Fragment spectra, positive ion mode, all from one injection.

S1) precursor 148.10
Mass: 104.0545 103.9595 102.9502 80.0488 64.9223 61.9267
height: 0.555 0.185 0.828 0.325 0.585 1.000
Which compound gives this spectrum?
Reads as inorganic or metal-containing ion. This scan alone may not settle the call. Observed at 1148 s.

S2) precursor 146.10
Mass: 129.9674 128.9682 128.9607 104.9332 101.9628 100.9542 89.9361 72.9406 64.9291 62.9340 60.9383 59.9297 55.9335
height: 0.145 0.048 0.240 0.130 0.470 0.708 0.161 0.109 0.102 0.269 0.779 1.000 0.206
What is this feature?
Reads as inorganic or metal-containing ion. Observed at 1148 s.

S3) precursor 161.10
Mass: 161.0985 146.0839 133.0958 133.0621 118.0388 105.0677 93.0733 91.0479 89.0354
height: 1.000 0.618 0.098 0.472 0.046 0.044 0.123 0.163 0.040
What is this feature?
Reads as inorganic or metal-containing ion. This scan alone may not settle the call. Observed at 1149 s.

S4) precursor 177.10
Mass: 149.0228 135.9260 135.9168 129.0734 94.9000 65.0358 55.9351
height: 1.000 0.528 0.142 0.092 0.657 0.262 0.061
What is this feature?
Reads as inorganic or metal-containing ion. This scan alone may not settle the call. Observed at 1149 s.

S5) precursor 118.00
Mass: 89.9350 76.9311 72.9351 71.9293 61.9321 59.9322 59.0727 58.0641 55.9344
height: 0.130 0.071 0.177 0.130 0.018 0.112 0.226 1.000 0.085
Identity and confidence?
Reads as inorganic or metal-containing ion. This scan alone may not settle the call. Observed at 1149 s.

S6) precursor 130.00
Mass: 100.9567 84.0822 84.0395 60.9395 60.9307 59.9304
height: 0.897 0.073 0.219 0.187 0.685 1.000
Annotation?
Reads as inorganic or metal-containing ion. Observed at 1149 s.

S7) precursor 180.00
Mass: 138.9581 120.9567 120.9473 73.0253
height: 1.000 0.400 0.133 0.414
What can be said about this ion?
Reads as inorganic or metal-containing ion. This scan alone may not settle the call. Observed at 1149 s.

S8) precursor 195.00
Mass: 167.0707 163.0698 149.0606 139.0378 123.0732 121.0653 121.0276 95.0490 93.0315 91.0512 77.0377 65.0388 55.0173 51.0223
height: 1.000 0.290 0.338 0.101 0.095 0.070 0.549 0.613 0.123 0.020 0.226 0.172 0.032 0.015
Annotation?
No confident match or formula. Observed at 1149 s.

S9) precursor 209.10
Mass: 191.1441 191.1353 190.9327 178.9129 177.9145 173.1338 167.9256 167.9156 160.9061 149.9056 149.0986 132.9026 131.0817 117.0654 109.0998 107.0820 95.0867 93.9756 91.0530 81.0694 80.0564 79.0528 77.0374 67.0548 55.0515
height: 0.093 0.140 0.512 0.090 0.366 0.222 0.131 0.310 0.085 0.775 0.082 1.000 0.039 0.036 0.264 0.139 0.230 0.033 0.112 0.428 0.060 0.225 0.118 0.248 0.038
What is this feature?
Reads as inorganic or metal-containing ion. This scan alone may not settle the call. Observed at 1149 s.

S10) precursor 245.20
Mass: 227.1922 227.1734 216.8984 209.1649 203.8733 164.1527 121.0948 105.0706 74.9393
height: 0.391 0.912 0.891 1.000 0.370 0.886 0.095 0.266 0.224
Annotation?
Reads as inorganic or metal-containing ion. This scan alone may not settle the call. Observed at 1150 s.

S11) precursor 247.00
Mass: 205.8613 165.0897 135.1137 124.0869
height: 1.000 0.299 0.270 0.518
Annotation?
Reads as inorganic or metal-containing ion. This scan alone may not settle the call. Observed at 1150 s.

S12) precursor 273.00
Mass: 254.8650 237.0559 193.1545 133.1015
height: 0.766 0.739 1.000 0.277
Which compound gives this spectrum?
Reads as inorganic or metal-containing ion. This scan alone may not settle the call. Observed at 1150 s.

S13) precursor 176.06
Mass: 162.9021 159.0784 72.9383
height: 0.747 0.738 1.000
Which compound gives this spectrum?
Reads as inorganic or metal-containing ion. This scan alone may not settle the call. Observed at 1150 s.

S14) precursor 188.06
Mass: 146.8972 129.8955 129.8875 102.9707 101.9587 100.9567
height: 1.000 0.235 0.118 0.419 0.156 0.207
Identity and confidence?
Reads as inorganic or metal-containing ion. Observed at 1150 s.

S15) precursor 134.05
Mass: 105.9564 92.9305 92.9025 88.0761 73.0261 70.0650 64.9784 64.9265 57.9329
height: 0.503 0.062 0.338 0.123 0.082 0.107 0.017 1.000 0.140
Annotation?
Reads as inorganic or metal-containing ion. Observed at 1151 s.

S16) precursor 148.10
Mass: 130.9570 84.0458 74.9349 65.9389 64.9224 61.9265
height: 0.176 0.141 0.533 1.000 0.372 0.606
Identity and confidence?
Reads as inorganic or metal-containing ion. This scan alone may not settle the call. Observed at 1151 s.

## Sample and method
Organism: Mus musculus
Mass spectrometer: ABI Sciex 5600 TripleTOF
Treatment: none (chow diet)
Genotype: wild type
Material: serum
Run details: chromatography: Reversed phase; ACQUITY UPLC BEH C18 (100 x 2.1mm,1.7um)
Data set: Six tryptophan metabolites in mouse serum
